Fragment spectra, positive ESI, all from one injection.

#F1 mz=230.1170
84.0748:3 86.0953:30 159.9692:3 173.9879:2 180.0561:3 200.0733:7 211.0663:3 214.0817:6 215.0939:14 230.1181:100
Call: Best ion formula, uncertain: C14H16NO2+. Retention 110 s.

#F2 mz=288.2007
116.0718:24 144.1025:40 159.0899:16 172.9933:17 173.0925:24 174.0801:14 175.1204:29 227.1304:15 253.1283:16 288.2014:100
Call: Unassigned. Retention 137 s.

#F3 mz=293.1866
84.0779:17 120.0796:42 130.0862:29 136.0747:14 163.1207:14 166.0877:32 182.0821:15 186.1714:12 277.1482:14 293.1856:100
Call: Small ions: 130.0862 C6H12NO2+, 120.0796 C8H10N+. Commonly read as 120.0796 (phenylalanine immonium), though other structures fit. Retention 136 s.

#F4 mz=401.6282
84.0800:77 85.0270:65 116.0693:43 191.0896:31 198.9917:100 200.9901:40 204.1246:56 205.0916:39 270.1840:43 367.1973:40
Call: Small ions: 116.0693 C5H10NO2+, 84.0800 C5H10N+. Commonly read as 84.0800 (lysine or pipecolate immonium), though other structures fit. Retention 156 s.

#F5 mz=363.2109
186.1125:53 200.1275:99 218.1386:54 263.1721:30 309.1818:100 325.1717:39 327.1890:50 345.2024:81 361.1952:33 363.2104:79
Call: Neutral losses: 2 H2O to 327.1890. Candidate ion formulas, none certain: C16H31N2O7+ 0.51. The first would be C16H30N2O7 as [M+H]+. Assuming C16H31N2O7+: main product ions: 345.2024 C16H29N2O6+, 327.1890 C16H27N2O5+, 309.1818 C16H25N2O4+, 218.1386 C10H20NO4+, 200.1275 C10H18NO3+, 186.1125 C9H16NO3+. Retention 135 s.

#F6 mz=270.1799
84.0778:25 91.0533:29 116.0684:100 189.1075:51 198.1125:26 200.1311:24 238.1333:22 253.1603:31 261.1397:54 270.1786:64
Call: Small ions: 91.0533 C7H7+. Commonly read as 91.0533 (benzyl or tropylium), though other structures fit. Retention 153 s.

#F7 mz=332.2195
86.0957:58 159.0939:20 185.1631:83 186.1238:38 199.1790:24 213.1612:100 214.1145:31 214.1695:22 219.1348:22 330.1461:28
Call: The ion is C15H30N3O5+. This scan alone may not settle the call. Retention 126 s.

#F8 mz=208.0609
79.0528:4 103.0357:4 116.0537:7 129.1032:7 150.0691:4 162.0551:100[C9H8NO2+ loss of CH2O2] 172.0423:4 185.1235:5 190.0485:21[C10H8NO3+ loss of H2O] 208.0625:17
Call: Likely formula C10H9NO4 ([M+H]+, ion C10H10NO4+). (p = 0.84). Retention 140 s.

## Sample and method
Sample origin: Homo sapiens
Mass spectrometer: maXis
Study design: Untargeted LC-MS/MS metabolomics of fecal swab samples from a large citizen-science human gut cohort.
Material: feces
Extract: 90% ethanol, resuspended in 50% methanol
Dataset: AmericanGut3K dataset
